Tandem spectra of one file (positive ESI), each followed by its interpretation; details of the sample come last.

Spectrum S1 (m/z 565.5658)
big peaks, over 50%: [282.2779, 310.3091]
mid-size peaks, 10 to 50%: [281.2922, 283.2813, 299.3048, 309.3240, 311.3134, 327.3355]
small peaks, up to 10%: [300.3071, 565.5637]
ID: Likely N-[2-(hexadecanoylamino)ethyl]octadecanamide, CCCCCCCCCCCCCCCCCC(=O)NCCNC(=O)CCCCCCCCCCCCCCC or a close isomer (C36H72N2O2, [M+H]+). Class: Fatty Acyls. Retention time: 606 s.
Peak formulas, by exact mass: 565.5637: precursor; 327.3355: C20H43N2O+; 310.3091: C20H40NO+; 309.3240: C20H41N2+; 299.3048: C18H39N2O+; 282.2779: C18H36NO+
Chance of each structure for C36H72N2O2 [M+H]+: 0.73 N-[2-(hexadecanoylamino)ethyl]octadecanamide, CCCCCCCCCCCCCCCCCC(=O)NCCNC(=O)CCCCCCCCCCCCCCC; 0.27 something else

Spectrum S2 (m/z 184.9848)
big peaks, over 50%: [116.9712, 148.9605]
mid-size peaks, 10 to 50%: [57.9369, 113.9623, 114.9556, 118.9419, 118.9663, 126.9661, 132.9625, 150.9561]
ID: Reads as inorganic or metal-containing ion. Retention time: 733 s.

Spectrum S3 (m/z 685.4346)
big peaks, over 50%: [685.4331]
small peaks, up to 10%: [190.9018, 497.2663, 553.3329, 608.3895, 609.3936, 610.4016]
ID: Ion formula probably C42H63NaO4P+. This ion alone may not settle the call. Retention time: 624 s.

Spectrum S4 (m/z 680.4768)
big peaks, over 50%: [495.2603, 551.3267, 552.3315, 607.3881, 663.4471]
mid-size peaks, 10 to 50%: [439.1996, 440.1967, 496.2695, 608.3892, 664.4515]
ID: [M+NH4]+ of C42H63O4P, probably Tris(2,4-di-tert-butylphenyl)phosphate, CC(C)(C)c1ccc(OP(=O)(Oc2ccc(C(C)(C)C)cc2C(C)(C)C)Oc2ccc(C(C)(C)C)cc2C(C)(C)C)c(C(C)(C)C)c1. Class: Organic phosphoric acids and derivatives. Retention time: 626 s.
Peak formulas, by exact mass: 607.3881: C38H56O4P+ (C4H11N lost); 552.3315: C34H49O4P+•; 551.3267: C34H48O4P+; 496.2695: C30H41O4P+•; 440.1967: C25H31NO4P+; 439.1996: C26H32O4P+
Chance of each structure for C42H63O4P [M+NH4]+: 0.80 Tris(2,4-di-tert-butylphenyl)phosphate, CC(C)(C)c1ccc(OP(=O)(Oc2ccc(C(C)(C)C)cc2C(C)(C)C)Oc2ccc(C(C)(C)C)cc2C(C)(C)C)c(C(C)(C)C)c1; 0.20 something else

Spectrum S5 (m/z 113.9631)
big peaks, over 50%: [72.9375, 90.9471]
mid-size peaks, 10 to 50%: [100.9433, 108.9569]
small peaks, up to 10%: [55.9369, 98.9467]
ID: Reads as inorganic or metal-containing ion. Retention time: 736 s.

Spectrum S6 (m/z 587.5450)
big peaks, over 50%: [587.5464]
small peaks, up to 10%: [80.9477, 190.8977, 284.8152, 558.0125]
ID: Ion formula C36H72N2NaO2+; adduct and structure open. This ion alone may not settle the call. Retention time: 606 s.

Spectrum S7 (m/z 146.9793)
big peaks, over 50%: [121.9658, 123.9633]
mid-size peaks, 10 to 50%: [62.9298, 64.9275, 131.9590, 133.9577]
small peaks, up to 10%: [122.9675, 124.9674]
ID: Reads as inorganic or metal-containing ion. Retention time: 729 s.

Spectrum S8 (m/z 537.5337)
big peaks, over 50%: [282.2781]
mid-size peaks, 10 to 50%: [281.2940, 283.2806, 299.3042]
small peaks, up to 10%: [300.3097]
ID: [M+H]+ of C34H68N2O2; a weak lead is N-[2-(hexadecanoylamino)ethyl]hexadecanamide, CCCCCCCCCCCCCCCC(=O)NCCNC(=O)CCCCCCCCCCCCCCC or something close to it. Class: Fatty Acyls. Retention time: 585 s.
Peak formulas, by exact mass: 299.3042: C18H39N2O+; 282.2781: C18H36NO+; 281.2940: C18H37N2+
Chance of each structure for C34H68N2O2 [M+H]+: 0.68 N-[2-(hexadecanoylamino)ethyl]hexadecanamide, CCCCCCCCCCCCCCCC(=O)NCCNC(=O)CCCCCCCCCCCCCCC; 0.32 something else

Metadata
Source: Homo sapiens
Mass spectrometer: impact
Study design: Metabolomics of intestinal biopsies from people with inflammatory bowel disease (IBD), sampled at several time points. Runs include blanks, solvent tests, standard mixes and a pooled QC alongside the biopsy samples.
Sample metadata: material: intestinal biopsy; clinical group: inflammatory bowel disease
Accession: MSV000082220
